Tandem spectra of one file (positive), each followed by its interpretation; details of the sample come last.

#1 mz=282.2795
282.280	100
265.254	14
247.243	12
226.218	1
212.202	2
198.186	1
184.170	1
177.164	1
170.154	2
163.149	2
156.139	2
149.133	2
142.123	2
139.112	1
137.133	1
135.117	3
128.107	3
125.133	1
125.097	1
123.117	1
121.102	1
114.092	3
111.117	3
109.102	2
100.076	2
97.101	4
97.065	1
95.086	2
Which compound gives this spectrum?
A weak lead: FA 18:1 amide, C18H35NO, [M+H]+. RT 15.4 min.
Peaks:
m/z 95.086 C7H11+ (loss of C11H25NO)
m/z 97.065 C6H9O+ (loss of C12H27N)
m/z 97.101 C7H13+ (loss of C11H23NO)
m/z 100.076 C5H10NO+ (loss of C13H26)
m/z 109.102 C8H13+ (loss of C10H23NO)
m/z 111.117 C8H15+ (loss of C10H21NO)
m/z 114.092 C6H12NO+ (loss of C12H24)
m/z 121.102 C9H13+ (loss of C9H23NO)
m/z 123.117 C9H15+ (loss of C9H21NO)
m/z 125.097 C8H13O+ (loss of C10H23N)
m/z 125.133 C9H17+ (loss of C9H19NO)
m/z 128.107 C7H14NO+ (loss of C11H22)
m/z 135.117 C10H15+ (loss of C8H21NO)
m/z 137.133 C10H17+ (loss of C8H19NO)
m/z 139.112 C9H15O+ (loss of C9H21N)
m/z 142.123 C8H16NO+ (loss of C10H20)
m/z 149.133 C11H17+ (loss of C7H19NO)
m/z 156.139 C9H18NO+ (loss of C9H18)
m/z 170.154 C10H20NO+ (loss of C8H16)
m/z 184.170 C11H22NO+ (loss of C7H14)
m/z 198.186 C12H24NO+ (loss of C6H12)
m/z 212.202 C13H26NO+ (loss of C5H10)
m/z 226.218 C14H28NO+ (loss of C4H8)
m/z 247.243 C18H31+ (loss of H2O + NH3)
m/z 265.254 C18H33O+ (loss of NH3)
m/z 282.280 precursor

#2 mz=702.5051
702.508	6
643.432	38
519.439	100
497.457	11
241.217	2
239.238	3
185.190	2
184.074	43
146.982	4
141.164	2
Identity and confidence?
A weak lead: PC O-28:0;O, C36H74NO8P, [M+Na]+. RT 15.6 min.
Peaks:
m/z 146.982 C2H5NaO4P+
m/z 497.457 C31H61O4+
m/z 519.439 C31H60NaO4+ (loss of C5H14NO4P)
m/z 643.432 C33H65NaO8P+ (loss of C3H9N)
m/z 702.508 precursor

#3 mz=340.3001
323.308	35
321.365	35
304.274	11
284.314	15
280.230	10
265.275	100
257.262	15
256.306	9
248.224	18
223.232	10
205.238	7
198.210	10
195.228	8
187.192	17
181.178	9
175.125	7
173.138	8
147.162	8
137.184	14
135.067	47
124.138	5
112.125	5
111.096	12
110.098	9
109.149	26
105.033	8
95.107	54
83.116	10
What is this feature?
Ion formula probably C24H38N+. This scan alone may not settle the call. Much of the strong signal is not assigned to this ion. RT 15.8 min.

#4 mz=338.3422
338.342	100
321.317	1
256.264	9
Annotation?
Likely formula C22H43NO ([M+H]+, ion C22H44NO+). RT 15.9 min.
Peaks:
m/z 256.264 C16H34NO+ (loss of C6H10)
m/z 321.317 C22H41O+ (loss of NH3)
m/z 338.342 precursor
Ranked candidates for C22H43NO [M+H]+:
N-cyclohexylhexadecanamide, CCCCCCCCCCCCCCCC(=O)NC1CCCCC1 (0.11)
other (0.89)

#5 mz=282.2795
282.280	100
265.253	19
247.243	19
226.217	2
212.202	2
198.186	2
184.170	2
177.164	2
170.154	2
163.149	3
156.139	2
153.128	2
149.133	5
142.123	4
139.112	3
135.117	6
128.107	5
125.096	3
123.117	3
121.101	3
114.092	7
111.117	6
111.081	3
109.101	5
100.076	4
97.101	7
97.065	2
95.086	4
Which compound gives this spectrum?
A weak lead: FA 18:1 amide, C18H35NO, [M+H]+. RT 15.9 min.
Peaks:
m/z 95.086 C7H11+ (loss of C11H25NO)
m/z 97.065 C6H9O+ (loss of C12H27N)
m/z 97.101 C7H13+ (loss of C11H23NO)
m/z 100.076 C5H10NO+ (loss of C13H26)
m/z 109.101 C8H13+ (loss of C10H23NO)
m/z 111.081 C7H11O+ (loss of C11H25N)
m/z 111.117 C8H15+ (loss of C10H21NO)
m/z 114.092 C6H12NO+ (loss of C12H24)
m/z 121.101 C9H13+ (loss of C9H23NO)
m/z 123.117 C9H15+ (loss of C9H21NO)
m/z 125.096 C8H13O+ (loss of C10H23N)
m/z 128.107 C7H14NO+ (loss of C11H22)
m/z 135.117 C10H15+ (loss of C8H21NO)
m/z 139.112 C9H15O+ (loss of C9H21N)
m/z 142.123 C8H16NO+ (loss of C10H20)
m/z 149.133 C11H17+ (loss of C7H19NO)
m/z 153.128 C10H17O+ (loss of C8H19N)
m/z 156.139 C9H18NO+ (loss of C9H18)
m/z 170.154 C10H20NO+ (loss of C8H16)
m/z 184.170 C11H22NO+ (loss of C7H14)
m/z 198.186 C12H24NO+ (loss of C6H12)
m/z 212.202 C13H26NO+ (loss of C5H10)
m/z 226.217 C14H28NO+ (loss of C4H8)
m/z 247.243 C18H31+ (loss of H2O + NH3)
m/z 265.253 C18H33O+ (loss of NH3)
m/z 282.280 precursor

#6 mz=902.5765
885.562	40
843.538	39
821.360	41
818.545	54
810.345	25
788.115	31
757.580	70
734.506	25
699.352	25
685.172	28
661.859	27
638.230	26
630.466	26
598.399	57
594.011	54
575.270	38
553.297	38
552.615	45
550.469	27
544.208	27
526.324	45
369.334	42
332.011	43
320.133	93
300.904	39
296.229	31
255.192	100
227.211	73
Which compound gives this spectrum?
Ion formula probably C47H85NO13P+. This scan alone may not settle the call. RT 15.9 min.

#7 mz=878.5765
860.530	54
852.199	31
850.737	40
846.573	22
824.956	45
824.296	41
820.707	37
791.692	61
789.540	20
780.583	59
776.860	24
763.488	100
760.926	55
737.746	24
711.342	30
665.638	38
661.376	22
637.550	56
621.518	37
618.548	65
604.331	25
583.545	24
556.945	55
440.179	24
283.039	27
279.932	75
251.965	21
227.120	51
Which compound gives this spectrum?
Ion formula probably C45H85NO13P+. RT 15.9 min.

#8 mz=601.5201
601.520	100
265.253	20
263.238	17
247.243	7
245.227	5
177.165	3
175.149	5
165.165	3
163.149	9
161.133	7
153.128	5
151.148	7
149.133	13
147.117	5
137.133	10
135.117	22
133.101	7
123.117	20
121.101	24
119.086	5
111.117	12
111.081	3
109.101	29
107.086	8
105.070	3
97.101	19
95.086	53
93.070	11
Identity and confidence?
Likely formula C39H70O5 ([M+H-H2O]+, ion C39H69O4+). RT 15.9 min.
Peaks:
m/z 93.070 C7H9+
m/z 95.086 C7H11+
m/z 97.101 C7H13+
m/z 105.070 C8H9+
m/z 107.086 C8H11+
m/z 109.101 C8H13+
m/z 111.081 C7H11O+
m/z 111.117 C8H15+
m/z 119.086 C9H11+
m/z 121.101 C9H13+
m/z 123.117 C9H15+
m/z 133.101 C10H13+
m/z 135.117 C10H15+
m/z 137.133 C10H17+
m/z 147.117 C11H15+
m/z 149.133 C11H17+
m/z 151.148 C11H19+
m/z 153.128 C10H17O+
m/z 161.133 C12H17+
m/z 163.149 C12H19+
m/z 165.165 C12H21+
m/z 175.149 C13H19+
m/z 177.165 C13H21+
m/z 245.227 C18H29+
m/z 247.243 C18H31+
m/z 263.238 C18H31O+
m/z 265.253 C18H33O+
m/z 601.520 precursor

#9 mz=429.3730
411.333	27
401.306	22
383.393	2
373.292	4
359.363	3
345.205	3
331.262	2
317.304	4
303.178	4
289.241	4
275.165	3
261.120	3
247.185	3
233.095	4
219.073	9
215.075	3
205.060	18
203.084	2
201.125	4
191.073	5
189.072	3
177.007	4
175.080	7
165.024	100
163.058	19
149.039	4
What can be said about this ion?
The ion is C29H49O2+. This scan alone may not settle the call. Much of the strong signal is not assigned to this ion. RT 16.3 min.

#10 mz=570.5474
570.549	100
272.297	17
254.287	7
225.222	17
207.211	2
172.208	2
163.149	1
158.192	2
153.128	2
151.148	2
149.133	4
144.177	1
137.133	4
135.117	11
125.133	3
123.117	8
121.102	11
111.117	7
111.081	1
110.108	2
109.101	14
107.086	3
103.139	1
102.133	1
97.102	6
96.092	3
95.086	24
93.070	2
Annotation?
Ion formula probably C35H72NO4+. This scan alone may not settle the call. RT 16.5 min.
Peaks:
m/z 93.070 C7H9+
m/z 95.086 C7H11+
m/z 97.102 C7H13+
m/z 107.086 C8H11+
m/z 109.101 C8H13+
m/z 111.081 C7H11O+
m/z 111.117 C8H15+
m/z 121.102 C9H13+
m/z 123.117 C9H15+
m/z 125.133 C9H17+
m/z 135.117 C10H15+
m/z 137.133 C10H17+
m/z 149.133 C11H17+
m/z 151.148 C11H19+
m/z 153.128 C10H17O+
m/z 163.149 C12H19+
m/z 207.211 C15H27+
m/z 225.222 C15H29O+
m/z 570.549 precursor

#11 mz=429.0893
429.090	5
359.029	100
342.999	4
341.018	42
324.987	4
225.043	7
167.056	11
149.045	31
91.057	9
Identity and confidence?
Reads as siloxane background ion. RT 16.8 min.

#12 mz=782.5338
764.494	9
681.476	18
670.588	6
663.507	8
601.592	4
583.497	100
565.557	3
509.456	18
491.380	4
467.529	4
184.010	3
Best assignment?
Ion formula probably C43H77NO9P+. RT 17.0 min.
Peaks:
m/z 509.456 C32H61O4+
m/z 583.497 C38H65NO3+•
m/z 601.592 C41H77O2+ (loss of C2NO7P)

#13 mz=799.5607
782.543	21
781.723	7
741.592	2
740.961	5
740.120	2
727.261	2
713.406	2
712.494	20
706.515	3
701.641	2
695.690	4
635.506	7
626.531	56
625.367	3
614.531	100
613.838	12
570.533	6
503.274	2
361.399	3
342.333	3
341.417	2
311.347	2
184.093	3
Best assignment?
Ion formula probably C43H80N2O9P+. RT 17.0 min.
Peaks:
m/z 712.494 C39H71NO8P+ (loss of C4H9NO)

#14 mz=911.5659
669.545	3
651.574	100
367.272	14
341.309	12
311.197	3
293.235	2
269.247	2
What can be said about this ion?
Probably PI 40:6, C49H83O13P, as [M+H]+. This scan alone may not settle the call. RT 17.2 min.
Peaks:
m/z 651.574 C44H75O3+

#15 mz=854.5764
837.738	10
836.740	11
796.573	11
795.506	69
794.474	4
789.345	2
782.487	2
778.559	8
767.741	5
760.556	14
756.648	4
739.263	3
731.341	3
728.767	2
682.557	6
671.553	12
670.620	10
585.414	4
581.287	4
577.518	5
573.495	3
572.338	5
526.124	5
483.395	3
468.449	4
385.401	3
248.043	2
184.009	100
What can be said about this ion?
Ion formula probably C43H85NO13P+. RT 17.3 min.

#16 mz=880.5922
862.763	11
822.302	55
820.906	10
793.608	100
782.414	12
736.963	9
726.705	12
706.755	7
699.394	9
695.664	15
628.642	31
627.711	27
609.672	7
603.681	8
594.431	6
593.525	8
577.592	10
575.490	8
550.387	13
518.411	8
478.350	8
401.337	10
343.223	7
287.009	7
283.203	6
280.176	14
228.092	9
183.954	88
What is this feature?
Ion formula probably C45H87NO13P+. This scan alone may not settle the call. RT 17.4 min.

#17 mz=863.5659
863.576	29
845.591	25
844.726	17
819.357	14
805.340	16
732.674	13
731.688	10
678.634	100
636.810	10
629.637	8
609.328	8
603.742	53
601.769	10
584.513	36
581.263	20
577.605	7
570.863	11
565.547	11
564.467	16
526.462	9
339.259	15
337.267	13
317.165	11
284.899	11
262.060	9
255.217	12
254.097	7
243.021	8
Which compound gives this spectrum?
Ion formula probably C45H84O13P+. Another ion of the same compound would help confirm this. Much of the strong signal is not assigned to this ion. RT 17.4 min.

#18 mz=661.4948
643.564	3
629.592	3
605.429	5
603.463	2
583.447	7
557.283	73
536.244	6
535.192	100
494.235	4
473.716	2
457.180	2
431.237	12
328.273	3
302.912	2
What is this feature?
Ion formula probably C42H65N2O4+. Another ion of the same compound would help confirm this. Much of the strong signal is not assigned to this ion. RT 17.4 min.

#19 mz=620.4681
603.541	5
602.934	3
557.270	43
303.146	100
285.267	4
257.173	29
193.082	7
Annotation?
Ion formula probably C40H62NO4+. This scan alone may not settle the call. RT 17.5 min.
Peaks:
m/z 303.146 C17H21NO4+•

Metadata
Sample origin: Homo sapiens
Acquired on: LTQ Orbitrap Velos
Study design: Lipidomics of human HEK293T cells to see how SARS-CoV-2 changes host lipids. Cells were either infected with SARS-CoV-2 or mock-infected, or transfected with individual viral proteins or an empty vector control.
Material: cells
Strain: HEK293T-ACE2
Treatment: SARS-CoV-2 infection (USA-WA1/2020)
Study: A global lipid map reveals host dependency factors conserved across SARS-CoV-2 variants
